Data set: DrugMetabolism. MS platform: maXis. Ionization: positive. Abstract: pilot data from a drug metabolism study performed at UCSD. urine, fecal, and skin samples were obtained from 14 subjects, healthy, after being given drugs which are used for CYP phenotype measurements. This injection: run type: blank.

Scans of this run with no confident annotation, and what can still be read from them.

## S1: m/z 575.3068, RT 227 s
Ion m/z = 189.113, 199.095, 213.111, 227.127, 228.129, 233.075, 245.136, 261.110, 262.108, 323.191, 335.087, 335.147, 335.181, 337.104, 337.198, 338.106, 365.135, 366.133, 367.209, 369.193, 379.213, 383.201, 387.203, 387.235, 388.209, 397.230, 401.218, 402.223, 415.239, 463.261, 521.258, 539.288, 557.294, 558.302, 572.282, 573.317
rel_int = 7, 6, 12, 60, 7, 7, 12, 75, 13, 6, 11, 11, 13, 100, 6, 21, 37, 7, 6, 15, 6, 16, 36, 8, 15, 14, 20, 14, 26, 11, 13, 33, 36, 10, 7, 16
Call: Ion formula C28H47O12+; adduct and structure open. Class: Glycerolipids. A better scan would help confirm this. Confidence 0.95.
Assigned peaks: 557.294 C28H45O11+ loss of H2O | 539.288 C28H43O10+ loss of 2 H2O | 521.258 C24H41O12+ loss of C4H6 | 401.218 C20H33O8+ | 387.235 C20H35O7+ | 387.203 C19H31O8+ | 383.201 C20H31O7+ | 379.213 C21H31O6+ | 367.209 C20H31O6+ | 337.198 C19H29O5+ | 335.181 C19H27O5+ | 261.110 C15H17O4+ | 245.136 C12H21O5+ | 227.127 C12H19O4+ | 213.111 C11H17O4+ | 199.095 C10H15O4+ | 189.113 C9H17O4+

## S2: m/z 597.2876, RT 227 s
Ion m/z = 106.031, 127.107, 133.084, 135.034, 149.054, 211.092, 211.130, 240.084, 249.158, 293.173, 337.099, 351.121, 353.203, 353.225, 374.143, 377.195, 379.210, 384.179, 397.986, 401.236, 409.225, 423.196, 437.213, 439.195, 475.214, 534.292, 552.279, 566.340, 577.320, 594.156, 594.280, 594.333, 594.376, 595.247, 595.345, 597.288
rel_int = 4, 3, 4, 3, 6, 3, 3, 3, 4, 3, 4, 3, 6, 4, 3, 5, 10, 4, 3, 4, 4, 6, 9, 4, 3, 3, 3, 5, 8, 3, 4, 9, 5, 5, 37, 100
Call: Ion formula C28H46NaO12+; adduct and structure open. This ion alone may not settle the call.

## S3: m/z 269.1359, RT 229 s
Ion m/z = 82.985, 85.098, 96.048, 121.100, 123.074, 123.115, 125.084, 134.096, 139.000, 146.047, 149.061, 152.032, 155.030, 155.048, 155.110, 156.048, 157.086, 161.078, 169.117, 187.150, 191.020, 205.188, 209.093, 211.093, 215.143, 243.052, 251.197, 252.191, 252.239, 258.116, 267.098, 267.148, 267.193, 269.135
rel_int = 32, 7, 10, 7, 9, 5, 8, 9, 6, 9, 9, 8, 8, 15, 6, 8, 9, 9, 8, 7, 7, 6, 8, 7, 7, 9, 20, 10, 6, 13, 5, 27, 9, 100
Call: Ion formula probably C14H21O5+. A better scan would help confirm this.

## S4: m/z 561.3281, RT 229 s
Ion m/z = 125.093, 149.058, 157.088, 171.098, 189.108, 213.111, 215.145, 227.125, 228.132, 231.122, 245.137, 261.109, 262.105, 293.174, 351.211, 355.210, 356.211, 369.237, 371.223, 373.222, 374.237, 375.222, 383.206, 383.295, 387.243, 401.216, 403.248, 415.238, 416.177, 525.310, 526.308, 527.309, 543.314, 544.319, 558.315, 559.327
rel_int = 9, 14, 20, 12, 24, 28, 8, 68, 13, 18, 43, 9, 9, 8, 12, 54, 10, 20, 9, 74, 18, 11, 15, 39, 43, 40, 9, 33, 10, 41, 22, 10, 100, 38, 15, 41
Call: Ion C28H49O11+, likely [M+H]+ of C28H48O11; structure open. A better scan would help confirm this. Confidence 0.77.
Assigned peaks: 543.314 C28H47O10+ loss of H2O | 401.216 C20H33O8+ | 383.295 C26H39O2+ | 383.206 C20H31O7+ | 373.222 C19H33O7+ | 371.223 C16H35O9+ | 355.210 C19H31O6+ | 351.211 C20H31O5+ | 293.174 C17H25O4+ | 261.109 C15H17O4+ | 245.137 C12H21O5+ | 231.122 C11H19O5+ | 227.125 C12H19O4+ | 213.111 C11H17O4+ | 149.058 C9H9O2+

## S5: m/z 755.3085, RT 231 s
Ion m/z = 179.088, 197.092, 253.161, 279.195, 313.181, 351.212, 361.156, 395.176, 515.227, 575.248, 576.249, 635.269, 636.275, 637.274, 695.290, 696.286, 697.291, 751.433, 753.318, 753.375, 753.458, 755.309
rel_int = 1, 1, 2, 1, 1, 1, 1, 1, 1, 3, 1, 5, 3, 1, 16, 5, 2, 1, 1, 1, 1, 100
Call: Ion formula probably C34H52NaO17+. Confidence 0.59.
Assigned peaks: 755.309 C34H52NaO17+ (precursor) | 253.161 C11H25O6+

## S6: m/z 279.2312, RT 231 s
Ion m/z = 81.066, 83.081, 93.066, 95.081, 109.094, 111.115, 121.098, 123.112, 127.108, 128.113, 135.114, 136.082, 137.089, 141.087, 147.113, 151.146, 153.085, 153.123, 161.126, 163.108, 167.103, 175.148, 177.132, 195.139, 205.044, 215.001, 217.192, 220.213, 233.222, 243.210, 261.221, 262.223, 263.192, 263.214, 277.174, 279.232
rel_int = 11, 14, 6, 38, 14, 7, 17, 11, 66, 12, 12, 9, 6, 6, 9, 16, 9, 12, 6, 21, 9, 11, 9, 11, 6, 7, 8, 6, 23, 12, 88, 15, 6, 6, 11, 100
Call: Ion formula C18H31O2+; adduct and structure open.

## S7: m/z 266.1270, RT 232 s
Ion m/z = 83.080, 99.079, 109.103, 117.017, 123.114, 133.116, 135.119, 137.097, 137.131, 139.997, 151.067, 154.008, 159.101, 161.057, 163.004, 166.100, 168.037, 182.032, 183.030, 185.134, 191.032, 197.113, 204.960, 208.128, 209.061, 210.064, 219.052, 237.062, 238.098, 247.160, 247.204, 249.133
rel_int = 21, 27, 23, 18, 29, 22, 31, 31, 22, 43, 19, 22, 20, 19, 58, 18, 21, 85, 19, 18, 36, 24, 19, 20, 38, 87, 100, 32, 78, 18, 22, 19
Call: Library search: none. Formula: undetermined. Precursor loses C4H8 to 210.064. Low-mass fragments fit 137.097 C9H13O+.

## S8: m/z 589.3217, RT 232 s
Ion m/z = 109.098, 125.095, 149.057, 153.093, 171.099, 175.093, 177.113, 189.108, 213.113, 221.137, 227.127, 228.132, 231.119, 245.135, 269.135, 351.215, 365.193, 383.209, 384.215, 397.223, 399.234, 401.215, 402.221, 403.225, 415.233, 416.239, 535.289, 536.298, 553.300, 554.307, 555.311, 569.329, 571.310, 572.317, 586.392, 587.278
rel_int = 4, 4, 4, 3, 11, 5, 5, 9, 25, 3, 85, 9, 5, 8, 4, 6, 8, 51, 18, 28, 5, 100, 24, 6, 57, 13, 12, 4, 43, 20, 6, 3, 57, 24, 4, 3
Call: Ion formula probably C29H49O12+.
Assigned peaks: 571.310 C29H47O11+ loss of H2O | 553.300 C29H45O10+ loss of 2 H2O | 535.289 C29H43O9+ loss of 3 H2O | 415.233 C21H35O8+ | 401.215 C20H33O8+ | 399.234 C21H35O7+ | 397.223 C21H33O7+ | 365.193 C20H29O6+ | 351.215 C20H31O5+ | 269.135 C14H21O5+ | 245.135 C12H21O5+ | 227.127 C12H19O4+ | 213.113 C11H17O4+ | 177.113 C8H17O4+ | 149.057 C9H9O2+
